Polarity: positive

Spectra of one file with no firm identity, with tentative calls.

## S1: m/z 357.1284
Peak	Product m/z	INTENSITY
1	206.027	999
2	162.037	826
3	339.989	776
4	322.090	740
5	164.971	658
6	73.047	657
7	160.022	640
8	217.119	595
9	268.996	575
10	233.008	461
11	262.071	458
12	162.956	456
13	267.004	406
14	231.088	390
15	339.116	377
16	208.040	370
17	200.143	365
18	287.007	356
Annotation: Precursor loses H2O + NH3 to 322.090.

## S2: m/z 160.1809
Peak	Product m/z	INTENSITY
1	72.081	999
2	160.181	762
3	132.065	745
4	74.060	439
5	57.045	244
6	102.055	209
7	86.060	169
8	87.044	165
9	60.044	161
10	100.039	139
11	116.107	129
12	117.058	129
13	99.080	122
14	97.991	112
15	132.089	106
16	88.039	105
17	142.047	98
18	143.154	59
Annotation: Composition C8H22N3+; not identified further.

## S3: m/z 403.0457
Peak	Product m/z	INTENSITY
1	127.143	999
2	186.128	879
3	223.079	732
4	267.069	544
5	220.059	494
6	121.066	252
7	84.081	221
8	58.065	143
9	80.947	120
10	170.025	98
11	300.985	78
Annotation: Fragments with one fitting formula: 84.081 C5H10N+, 58.065 C3H8N+.

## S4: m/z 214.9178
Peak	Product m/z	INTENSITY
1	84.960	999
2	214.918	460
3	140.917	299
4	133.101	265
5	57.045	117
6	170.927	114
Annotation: Reads as inorganic or metal-containing ion. Confidence 0.65.

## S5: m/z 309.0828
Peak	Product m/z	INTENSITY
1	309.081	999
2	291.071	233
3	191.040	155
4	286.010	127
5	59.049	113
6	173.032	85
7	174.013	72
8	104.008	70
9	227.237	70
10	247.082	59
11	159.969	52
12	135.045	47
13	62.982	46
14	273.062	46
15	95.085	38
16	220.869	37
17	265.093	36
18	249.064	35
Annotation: Precursor loses H2O to 291.071, CO2 to 265.093. Fragments with one fitting formula: 95.085 C7H11+, 59.049 C3H7O+.

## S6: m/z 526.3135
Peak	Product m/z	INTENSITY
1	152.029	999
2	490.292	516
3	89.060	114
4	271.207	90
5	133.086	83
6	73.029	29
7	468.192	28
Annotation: Precursor loses 2 H2O to 490.292. Fragments with one fitting formula: 89.060 C4H9O2+.

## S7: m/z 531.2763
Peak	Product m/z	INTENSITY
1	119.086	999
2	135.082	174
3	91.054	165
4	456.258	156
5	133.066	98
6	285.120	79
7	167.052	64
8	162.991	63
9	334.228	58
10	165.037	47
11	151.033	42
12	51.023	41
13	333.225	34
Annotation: Fragments with one fitting formula: 119.086 C9H11+, 91.054 C7H7+.

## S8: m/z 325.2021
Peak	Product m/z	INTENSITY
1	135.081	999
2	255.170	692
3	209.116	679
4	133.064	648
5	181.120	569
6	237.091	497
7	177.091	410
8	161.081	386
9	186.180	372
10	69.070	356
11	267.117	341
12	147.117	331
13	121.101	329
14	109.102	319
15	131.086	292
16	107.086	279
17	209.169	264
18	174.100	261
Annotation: Fragments with one fitting formula: 147.117 C11H15+, 135.081 C9H11O+, 131.086 C10H11+, 121.101 C9H13+, 109.102 C8H13+, 107.086 C8H11+, 69.070 C5H9+.

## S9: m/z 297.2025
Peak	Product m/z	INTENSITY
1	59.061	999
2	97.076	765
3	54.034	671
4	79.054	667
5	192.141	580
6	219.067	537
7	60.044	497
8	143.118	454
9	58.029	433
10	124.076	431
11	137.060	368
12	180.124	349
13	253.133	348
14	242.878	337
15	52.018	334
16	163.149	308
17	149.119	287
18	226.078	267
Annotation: Fragments with one fitting formula: 97.076 C5H9N2+, 79.054 C6H7+, 60.044 C2H6NO+, 59.061 C2H7N2+, 58.029 C2H4NO+, 54.034 C3H4N+, 52.018 C3H2N+.

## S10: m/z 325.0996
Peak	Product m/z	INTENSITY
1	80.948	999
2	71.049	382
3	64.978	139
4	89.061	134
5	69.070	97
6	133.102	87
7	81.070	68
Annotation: Fragments with one fitting formula: 81.070 C6H9+, 69.070 C5H9+.

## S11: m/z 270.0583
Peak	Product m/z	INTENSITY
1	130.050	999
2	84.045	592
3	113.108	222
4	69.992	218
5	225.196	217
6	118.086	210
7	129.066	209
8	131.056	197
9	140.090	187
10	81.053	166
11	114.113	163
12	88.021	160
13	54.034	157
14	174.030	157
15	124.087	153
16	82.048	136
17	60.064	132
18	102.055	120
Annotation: Fragments with one fitting formula: 130.050 C5H8NO3+, 118.086 C5H12NO2+, 102.055 C4H8NO2+, 84.045 C4H6NO+, 54.034 C3H4N+.

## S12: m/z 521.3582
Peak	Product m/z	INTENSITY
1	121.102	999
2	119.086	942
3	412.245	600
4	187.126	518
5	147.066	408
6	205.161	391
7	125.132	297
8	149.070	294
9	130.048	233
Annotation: Fragments with one fitting formula: 125.132 C9H17+, 121.102 C9H13+, 119.086 C9H11+.

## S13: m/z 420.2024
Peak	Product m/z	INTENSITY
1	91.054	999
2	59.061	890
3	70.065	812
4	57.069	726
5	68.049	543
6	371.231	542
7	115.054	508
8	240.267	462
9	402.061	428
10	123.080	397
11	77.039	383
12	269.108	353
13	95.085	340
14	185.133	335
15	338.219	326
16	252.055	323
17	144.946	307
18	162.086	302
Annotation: Best ion formula, uncertain: C22H30NO7+. Confidence 0.57.
Annotated peaks: 185.133 = C14H17+; 123.080 = C8H11O+; 115.054 = C9H7+; 95.085 = C7H11+; 91.054 = C7H7+; 77.039 = C6H5+; 70.065 = C4H8N+; 68.049 = C4H6N+; 57.069 = C4H9+

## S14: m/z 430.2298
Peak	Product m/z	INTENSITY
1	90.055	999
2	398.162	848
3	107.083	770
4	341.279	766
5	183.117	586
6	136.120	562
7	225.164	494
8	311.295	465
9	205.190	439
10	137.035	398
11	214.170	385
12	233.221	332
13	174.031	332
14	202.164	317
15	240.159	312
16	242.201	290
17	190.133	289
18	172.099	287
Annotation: Fragments with one fitting formula: 90.055 C3H8NO2+.

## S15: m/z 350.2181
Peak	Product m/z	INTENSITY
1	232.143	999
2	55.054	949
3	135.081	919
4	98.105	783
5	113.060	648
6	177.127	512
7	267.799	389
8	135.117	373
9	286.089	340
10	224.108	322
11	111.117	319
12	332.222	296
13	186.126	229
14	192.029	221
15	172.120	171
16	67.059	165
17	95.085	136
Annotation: Fragments with one fitting formula: 135.117 C10H15+, 135.081 C9H11O+, 113.060 C6H9O2+, 111.117 C8H15+, 95.085 C7H11+, 55.054 C4H7+.
